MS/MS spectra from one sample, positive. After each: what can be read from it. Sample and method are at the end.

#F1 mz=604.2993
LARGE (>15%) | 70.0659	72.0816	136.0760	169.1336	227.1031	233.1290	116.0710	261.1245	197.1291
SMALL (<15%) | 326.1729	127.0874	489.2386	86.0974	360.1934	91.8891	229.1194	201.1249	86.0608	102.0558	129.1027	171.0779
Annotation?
[M+H]+ of C29H41N5O9; probably beta-casochemotide-1, CC(C)C(NC(=O)C1CCCN1C(=O)C(N)Cc1ccc(O)cc1)C(=O)NC(CCC(=O)O)C(=O)N1CCCC1C(=O)O or a near isomer. Likely class: Polypeptides. (p = 0.76). tR 2.2 min.
Assigned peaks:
  360.1934 C19H26N3O4+
  261.1245 C14H17N2O3+
  233.1290 C13H17N2O2+
  229.1194 C10H17N2O4+
  227.1031 C10H15N2O4+
  197.1291 C10H17N2O2+
  169.1336 C9H17N2O+
  136.0760 C8H10NO+
  129.1027 C6H13N2O+
  127.0874 C6H11N2O+
  116.0710 C5H10NO2+
  102.0558 C4H8NO2+
  86.0974 C5H12N+
  86.0608 C4H8NO+
  72.0816 C4H10N+
  70.0659 C4H8N+
Chance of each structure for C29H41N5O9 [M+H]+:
  beta-casochemotide-1, CC(C)C(NC(=O)C1CCCN1C(=O)C(N)Cc1ccc(O)cc1)C(=O)NC(CCC(=O)O)C(=O)N1CCCC1C(=O)O (76%)
  other (24%)

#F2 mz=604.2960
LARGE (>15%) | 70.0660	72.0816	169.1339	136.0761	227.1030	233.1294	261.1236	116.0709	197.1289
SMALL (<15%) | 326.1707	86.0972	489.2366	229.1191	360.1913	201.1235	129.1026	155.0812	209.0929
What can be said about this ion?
[M+H]+ of C29H41N5O9; probably beta-casochemotide-1, CC(C)C(NC(=O)C1CCCN1C(=O)C(N)Cc1ccc(O)cc1)C(=O)NC(CCC(=O)O)C(=O)N1CCCC1C(=O)O or a near isomer. Likely class: Polypeptides. (p = 0.76). tR 2.1 min.
Assigned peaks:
  360.1913 C19H26N3O4+
  326.1707 C15H24N3O5+
  261.1236 C14H17N2O3+
  233.1294 C13H17N2O2+
  229.1191 C10H17N2O4+
  227.1030 C10H15N2O4+
  209.0929 C10H13N2O3+
  201.1235 C9H17N2O3+
  197.1289 C10H17N2O2+
  169.1339 C9H17N2O+
  155.0812 C7H11N2O2+
  136.0761 C8H10NO+
  129.1026 C6H13N2O+
  116.0709 C5H10NO2+
  86.0972 C5H12N+
  72.0816 C4H10N+
  70.0660 C4H8N+
Chance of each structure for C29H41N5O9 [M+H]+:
  beta-casochemotide-1, CC(C)C(NC(=O)C1CCCN1C(=O)C(N)Cc1ccc(O)cc1)C(=O)NC(CCC(=O)O)C(=O)N1CCCC1C(=O)O (76%)
  other (24%)

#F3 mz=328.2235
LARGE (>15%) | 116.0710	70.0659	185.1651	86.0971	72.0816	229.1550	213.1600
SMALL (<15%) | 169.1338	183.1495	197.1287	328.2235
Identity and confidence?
Tentatively Leu-Val-Pro, CC(C)CC(N)C(=O)NC(C(=O)N1CCCC1C(=O)O)C(C)C or a related isomer (C16H29N3O4, [M+H]+). Likely class: Carboxylic acids and derivatives. (p = 0.52). tR 2.2 min.
Assigned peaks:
  328.2235 C16H30N3O4+ (precursor)
  229.1550 C11H21N2O3+ (loss of C5H9NO)
  213.1600 C11H21N2O2+ (loss of C5H9NO2)
  197.1287 C10H17N2O2+ (loss of C6H13NO2)
  185.1651 C10H21N2O+ (loss of C6H9NO3)
  183.1495 C10H19N2O+ (loss of C6H11NO3)
  169.1338 C9H17N2O+ (loss of C7H13NO3)
  116.0710 C5H10NO2+
  86.0971 C5H12N+
  72.0816 C4H10N+
  70.0659 C4H8N+
Chance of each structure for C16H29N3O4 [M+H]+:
  Ile-Val-Pro, CCC(C)C(N)C(=O)NC(C(=O)N1CCCC1C(=O)O)C(C)C (14%)
  Leu-Val-Pro, CC(C)CC(N)C(=O)NC(C(=O)N1CCCC1C(=O)O)C(C)C (6%)
  Val-Ile-Pro, CCC(C)C(NC(=O)C(N)C(C)C)C(=O)N1CCCC1C(=O)O (6%)
  other (74%)

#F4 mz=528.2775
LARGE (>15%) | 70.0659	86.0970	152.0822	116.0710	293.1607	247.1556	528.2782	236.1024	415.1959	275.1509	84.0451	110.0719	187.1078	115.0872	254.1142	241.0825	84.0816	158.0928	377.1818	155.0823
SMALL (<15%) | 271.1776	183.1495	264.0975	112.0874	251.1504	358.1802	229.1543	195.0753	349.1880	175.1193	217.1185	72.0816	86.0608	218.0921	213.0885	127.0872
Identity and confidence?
Small ions: 158.0928 C6H12N3O2+, 155.0823 C7H11N2O2+, 152.0822 C7H10N3O+, 127.0872 C6H11N2O+, 116.0710 C5H10NO2+, 115.0872 C5H11N2O+, 112.0874 C5H10N3+, 110.0719 C5H8N3+, 86.0970 C5H12N+, 86.0608 C4H8NO+, 84.0451 C4H6NO+. Often a marker: 110.0719 (histidine immonium), 86.0970 (leucine or isoleucine immonium), 84.0451 (glutamate or glutamine fragment); isomers are possible. tR 2.2 min.

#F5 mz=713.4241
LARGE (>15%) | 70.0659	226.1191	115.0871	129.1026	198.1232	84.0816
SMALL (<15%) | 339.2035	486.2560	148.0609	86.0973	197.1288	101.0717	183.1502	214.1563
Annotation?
Ion C32H57N8O10+, likely [M+H]+ of C32H56N8O10; structure open. Likely class: Carboxylic acids and derivatives. (p = 0.85). tR 2.2 min.
Assigned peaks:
  486.2560 C21H36N5O8+
  339.2035 C16H27N4O4+
  226.1191 C10H16N3O3+
  214.1563 C10H20N3O2+
  197.1288 C10H17N2O2+
  183.1502 C10H19N2O+
  148.0609 C5H10NO4+
  129.1026 C6H13N2O+
  115.0871 C5H11N2O+
  101.0717 C4H9N2O+
  86.0973 C5H12N+
  84.0816 C5H10N+
  70.0659 C4H8N+

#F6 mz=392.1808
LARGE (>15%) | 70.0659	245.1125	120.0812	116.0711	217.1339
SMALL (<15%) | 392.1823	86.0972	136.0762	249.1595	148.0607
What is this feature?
Ion C19H26N3O6+, likely [M+H]+ of C19H25N3O6; structure open. (p = 0.78). tR 2.2 min.
Assigned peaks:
  392.1823 C19H26N3O6+ (precursor)
  249.1595 C14H21N2O2+ (loss of C5H5NO4)
  217.1339 C13H17N2O+ (loss of C6H9NO5)
  148.0607 C5H10NO4+
  136.0762 C8H10NO+
  120.0812 C8H10N+
  116.0711 C5H10NO2+
  86.0972 C5H12N+
  70.0659 C4H8N+
Chance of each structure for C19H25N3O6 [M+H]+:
  Pro-Phe-Glu, O=C(O)CCC(NC(=O)C(Cc1ccccc1)NC(=O)C1CCCN1)C(=O)O (9%)
  Pro-Glu-Phe, O=C(O)CCC(NC(=O)C1CCCN1)C(=O)NC(Cc1ccccc1)C(=O)O (9%)
  COC(=O)C(CC(=O)O)NC(=O)C1CCCN1C(=O)C(N)Cc1ccccc1 (in silico) (3%)
  other (79%)

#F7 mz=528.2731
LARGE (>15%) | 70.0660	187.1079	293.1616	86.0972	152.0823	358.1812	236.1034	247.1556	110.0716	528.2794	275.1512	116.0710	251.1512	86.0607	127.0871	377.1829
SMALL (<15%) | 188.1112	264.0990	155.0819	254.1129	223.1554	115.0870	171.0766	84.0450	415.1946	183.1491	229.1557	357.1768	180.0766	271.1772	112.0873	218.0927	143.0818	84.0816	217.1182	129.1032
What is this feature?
Small ions: 171.0766 C7H11N2O3+, 155.0819 C7H11N2O2+, 152.0823 C7H10N3O+, 143.0818 C6H11N2O2+, 127.0871 C6H11N2O+, 116.0710 C5H10NO2+, 115.0870 C5H11N2O+, 112.0873 C5H10N3+, 110.0716 C5H8N3+, 86.0972 C5H12N+, 86.0607 C4H8NO+, 84.0450 C4H6NO+. Often a marker: 110.0716 (histidine immonium), 86.0972 (leucine or isoleucine immonium); isomers are possible. tR 2.1 min.

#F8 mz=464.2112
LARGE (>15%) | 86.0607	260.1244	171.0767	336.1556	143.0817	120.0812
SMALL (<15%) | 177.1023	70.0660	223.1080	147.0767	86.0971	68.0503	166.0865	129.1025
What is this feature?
Small ions: 171.0767 C7H11N2O3+, 147.0767 C5H11N2O3+, 143.0817 C6H11N2O2+, 120.0812 C8H10N+, 86.0971 C5H12N+, 86.0607 C4H8NO+. Often a marker: 120.0812 (phenylalanine immonium); isomers are possible. tR 2.1 min.

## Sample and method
Species: Bacteroides vulgatus
Instrument: Q Exactive
Preparation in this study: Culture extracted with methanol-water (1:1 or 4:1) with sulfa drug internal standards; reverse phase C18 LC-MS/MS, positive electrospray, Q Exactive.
This injection: time: 18 h; extract: methanol-water 1:1; strain: ATCC 8482; method: C18 reverse phase, positive ESI, Q Exactive; treatment: chemical mixture added
Project: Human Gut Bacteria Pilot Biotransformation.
Tags: biotransformation, hamburger
